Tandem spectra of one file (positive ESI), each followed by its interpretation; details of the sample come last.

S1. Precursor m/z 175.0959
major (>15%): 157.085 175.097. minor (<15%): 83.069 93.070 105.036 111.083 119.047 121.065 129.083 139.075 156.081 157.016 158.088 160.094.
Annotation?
Likely formula C8H14O4 ([M+H]+, ion C8H15O4+). (p = 0.88). Retention 2.6 min.
Candidates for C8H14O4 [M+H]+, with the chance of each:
- Suberic acid, O=C(O)CCCCCCC(=O)O: 0.12
- 2-[(2S,3R)-2-hydroxy-2-methyloxolan-3-yl]propanoic acid, CC(C(=O)O)C1CCOC1(C)O: 0.09
- 7-hydroxy-6-methyl-4-oxoheptanoic acid, CC(CO)CC(=O)CCC(=O)O: 0.05
- none of these: 0.74
Peaks:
- 93.070: C7H9+ loss of CH6O4
- 121.065: C8H9O+ loss of 3 H2O
- 139.075: C8H11O2+ loss of 2 H2O
- 157.085: C8H13O3+ loss of H2O
- 175.097: precursor

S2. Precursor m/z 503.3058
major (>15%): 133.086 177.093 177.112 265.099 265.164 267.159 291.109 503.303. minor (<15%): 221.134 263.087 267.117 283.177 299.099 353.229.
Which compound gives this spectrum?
Tentatively undecaethylene glycol, OCCOCCOCCOCCOCCOCCOCCOCCOCCOCCOCCO (C22H46O12, [M+H]+). Retention 2.8 min.

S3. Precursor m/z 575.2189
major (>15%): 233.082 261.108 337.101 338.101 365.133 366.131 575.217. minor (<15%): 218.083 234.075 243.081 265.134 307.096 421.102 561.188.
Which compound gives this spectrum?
Tentative composition C31H36NaO9+. This scan alone may not settle the call. (p = 0.73). Retention 2.9 min.
Peaks:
- 233.082: C13H13O4+
- 243.081: C18H11O+
- 261.108: C13H18NaO4+
- 365.133: C20H22NaO5+

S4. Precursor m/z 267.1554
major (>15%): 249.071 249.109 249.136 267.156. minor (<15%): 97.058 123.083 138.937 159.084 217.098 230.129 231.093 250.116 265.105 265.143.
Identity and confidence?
Tentative composition C15H23O4+. This scan alone may not settle the call. Retention 2.7 min.

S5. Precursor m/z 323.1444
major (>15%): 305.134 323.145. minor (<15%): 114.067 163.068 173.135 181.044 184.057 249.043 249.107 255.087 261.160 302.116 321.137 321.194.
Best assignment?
Losses from the precursor: H2O to 305.134. No confident formula. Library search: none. Retention 2.8 min.

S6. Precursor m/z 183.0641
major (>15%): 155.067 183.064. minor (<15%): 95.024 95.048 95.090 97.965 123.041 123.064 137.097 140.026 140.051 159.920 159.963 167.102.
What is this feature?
Likely formula C9H10O4 ([M+H]+, ion C9H11O4+). Retention 2.6 min.

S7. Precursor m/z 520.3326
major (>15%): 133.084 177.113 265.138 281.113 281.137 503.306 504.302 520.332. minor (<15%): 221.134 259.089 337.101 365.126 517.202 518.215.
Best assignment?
Tentative composition C22H50NO12+. This scan alone may not settle the call. Retention 2.8 min.

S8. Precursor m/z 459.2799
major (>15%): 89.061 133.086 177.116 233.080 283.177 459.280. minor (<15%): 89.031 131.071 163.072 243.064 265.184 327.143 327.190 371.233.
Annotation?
Tentative composition C20H43O11+. This scan alone may not settle the call. Retention 2.7 min.

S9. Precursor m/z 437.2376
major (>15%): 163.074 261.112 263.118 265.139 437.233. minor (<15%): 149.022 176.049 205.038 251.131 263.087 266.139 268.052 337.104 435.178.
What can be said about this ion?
Tentative composition C18H38NaO10+. Another ion of the same compound would help confirm this. Retention 2.6 min.

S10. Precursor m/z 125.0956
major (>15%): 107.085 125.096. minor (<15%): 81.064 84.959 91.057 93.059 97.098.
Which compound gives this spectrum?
Ion formula C8H13O+; adduct and structure open. This scan alone may not settle the call. Retention 2.7 min.

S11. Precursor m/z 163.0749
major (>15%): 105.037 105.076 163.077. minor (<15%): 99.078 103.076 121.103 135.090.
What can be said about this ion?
Tentative composition C10H11O2+. Retention 2.9 min.

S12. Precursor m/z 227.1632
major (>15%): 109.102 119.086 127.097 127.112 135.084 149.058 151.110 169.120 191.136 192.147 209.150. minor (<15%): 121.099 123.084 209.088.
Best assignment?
Low-mass fragments fit 109.102 C8H13+. No confident formula. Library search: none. Retention 2.9 min.

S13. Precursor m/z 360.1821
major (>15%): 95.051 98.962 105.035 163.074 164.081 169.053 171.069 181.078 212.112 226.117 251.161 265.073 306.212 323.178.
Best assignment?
Ion formula C20H26NO5+; adduct and structure open. This scan alone may not settle the call. Much of the strong signal is not assigned to this ion. Retention 2.9 min.

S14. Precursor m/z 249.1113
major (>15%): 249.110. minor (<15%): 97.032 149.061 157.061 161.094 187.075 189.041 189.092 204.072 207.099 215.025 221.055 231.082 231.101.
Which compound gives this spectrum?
Tentative composition C14H17O4+. Retention 2.8 min.

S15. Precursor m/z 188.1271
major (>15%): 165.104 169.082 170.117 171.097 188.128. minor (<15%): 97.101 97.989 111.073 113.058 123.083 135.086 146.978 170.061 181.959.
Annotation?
Likely formula C9H17NO3 ([M+H]+, ion C9H18NO3+). Retention 2.5 min.

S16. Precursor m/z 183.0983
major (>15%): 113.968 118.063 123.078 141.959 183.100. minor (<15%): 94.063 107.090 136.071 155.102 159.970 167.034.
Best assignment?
Ion formula C8H16NaO3+; adduct and structure open. Another ion of the same compound would help confirm this. Retention 2.7 min.

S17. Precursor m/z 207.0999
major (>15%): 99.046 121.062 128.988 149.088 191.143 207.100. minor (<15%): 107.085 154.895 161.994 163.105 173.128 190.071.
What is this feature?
Tentative composition C10H16NaO3+. This scan alone may not settle the call. Retention 2.7 min.

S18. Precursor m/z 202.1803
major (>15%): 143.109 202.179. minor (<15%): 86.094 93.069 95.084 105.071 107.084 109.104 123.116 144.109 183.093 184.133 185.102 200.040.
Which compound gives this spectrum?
Ion formula C11H24NO2+; adduct and structure open. This scan alone may not settle the call. Retention 2.7 min.

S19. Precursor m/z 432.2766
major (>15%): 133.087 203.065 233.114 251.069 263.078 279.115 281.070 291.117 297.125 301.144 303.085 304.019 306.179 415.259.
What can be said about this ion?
Tentative composition C18H42NO10+. This scan alone may not settle the call. Much of the strong signal is not assigned to this ion. Retention 2.6 min.

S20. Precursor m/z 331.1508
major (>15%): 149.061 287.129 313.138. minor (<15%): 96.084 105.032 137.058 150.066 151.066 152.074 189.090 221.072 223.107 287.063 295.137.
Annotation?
Likely formula C19H22O5 ([M+H]+, ion C19H23O5+). This scan alone may not settle the call. (p = 0.76). Retention 2.9 min.
Peaks:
- 105.032: C7H5O+
- 137.058: C8H9O2+
- 149.061: C9H9O2+
- 189.090: C12H13O2+
- 287.129: C17H19O4+ loss of C2H4O

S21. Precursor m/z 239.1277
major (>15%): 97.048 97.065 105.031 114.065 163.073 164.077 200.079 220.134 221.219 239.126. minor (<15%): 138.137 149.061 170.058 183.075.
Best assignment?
Ion formula C13H19O4+; adduct and structure open. This scan alone may not settle the call. Much of the strong signal is not assigned to this ion. Retention 2.6 min.

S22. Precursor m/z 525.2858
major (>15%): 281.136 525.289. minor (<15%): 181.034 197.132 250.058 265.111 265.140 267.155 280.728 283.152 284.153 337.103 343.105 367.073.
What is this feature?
[M+Na]+ of C22H46O12, probably undecaethylene glycol, OCCOCCOCCOCCOCCOCCOCCOCCOCCOCCOCCO. Another ion of the same compound would help confirm this. (p = 0.77). Retention 2.8 min.
Peaks:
- 181.034: C5H9O7+
- 525.289: precursor

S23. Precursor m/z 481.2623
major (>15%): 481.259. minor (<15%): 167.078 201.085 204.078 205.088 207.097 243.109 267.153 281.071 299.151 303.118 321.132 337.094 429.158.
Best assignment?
Tentative composition C20H42NaO11+. Another ion of the same compound would help confirm this. Retention 2.7 min.

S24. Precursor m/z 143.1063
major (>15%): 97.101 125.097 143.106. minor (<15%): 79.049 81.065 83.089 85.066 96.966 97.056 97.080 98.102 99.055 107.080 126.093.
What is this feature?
Likely formula C8H14O2 ([M+H]+, ion C8H15O2+). This scan alone may not settle the call. (p = 0.90). Retention 2.7 min.
Candidates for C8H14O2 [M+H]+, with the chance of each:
- CCCC1CCCC(=O)O1: 0.20
- 2-hydroxy-2,5,5-trimethylcyclopentan-1-one, CC1(C)CCC(C)(O)C1=O: 0.04
- gamma-Octanolactone, CCCCC1CCC(=O)O1: 0.03
- 3,6-Octanedione, CCC(=O)CCC(=O)CC: 0.03
- none of these: 0.70
Peaks:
- 97.101: C7H13+ loss of CH2O2
- 125.097: C8H13O+ loss of H2O
- 143.106: precursor

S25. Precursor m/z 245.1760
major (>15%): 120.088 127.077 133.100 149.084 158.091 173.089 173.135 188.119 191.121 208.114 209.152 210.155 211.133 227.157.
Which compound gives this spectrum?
Tentative composition C13H25O4+. This scan alone may not settle the call. Much of the strong signal is not assigned to this ion. Retention 2.8 min.

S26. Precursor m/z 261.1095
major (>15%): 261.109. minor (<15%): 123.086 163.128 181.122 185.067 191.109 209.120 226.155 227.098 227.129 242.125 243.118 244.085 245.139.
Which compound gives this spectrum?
Tentative composition C13H18NaO4+. Another ion of the same compound would help confirm this. Retention 2.5 min.

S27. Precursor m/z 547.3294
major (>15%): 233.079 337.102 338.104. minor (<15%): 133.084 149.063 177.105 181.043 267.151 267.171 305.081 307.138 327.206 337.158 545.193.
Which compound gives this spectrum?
Ion formula C24H51O13+; adduct and structure open. This scan alone may not settle the call. Much of the strong signal is not assigned to this ion. Retention 2.9 min.

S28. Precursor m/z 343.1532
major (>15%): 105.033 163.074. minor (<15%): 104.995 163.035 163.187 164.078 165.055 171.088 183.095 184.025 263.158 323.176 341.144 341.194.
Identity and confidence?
Tentatively Di(propylene glycol) dibenzoate, CC(COCC(C)OC(=O)c1ccccc1)OC(=O)c1ccccc1 (C20H22O5, [M+H]+). This scan alone may not settle the call. (p = 0.50). Retention 2.7 min.
Candidates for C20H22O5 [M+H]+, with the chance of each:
- Di(propylene glycol) dibenzoate, CC(COCC(C)OC(=O)c1ccccc1)OC(=O)c1ccccc1: 0.50
- 2-(2-benzoyloxypropoxy)propyl benzoate, CC(COC(=O)c1ccccc1)OCC(C)OC(=O)c1ccccc1: 0.05
- none of these: 0.45
Peaks:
- 105.033: C7H5O+
- 163.074: C10H11O2+
- 165.055: C9H9O3+

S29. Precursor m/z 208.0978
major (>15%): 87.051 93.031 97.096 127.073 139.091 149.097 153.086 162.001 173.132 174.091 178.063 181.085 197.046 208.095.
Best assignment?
Tentative composition C11H14NO3+. This scan alone may not settle the call. Much of the strong signal is not assigned to this ion. Retention 2.8 min.

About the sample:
Sample origin: Homo sapiens
MS platform: maXis
Preparation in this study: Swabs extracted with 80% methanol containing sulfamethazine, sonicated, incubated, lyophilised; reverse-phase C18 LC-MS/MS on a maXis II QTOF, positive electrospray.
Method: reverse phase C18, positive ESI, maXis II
Material: skin swab
Treatment: decomposition of donor body outdoors
Extract: 80% methanol
Clinical group: deceased
Data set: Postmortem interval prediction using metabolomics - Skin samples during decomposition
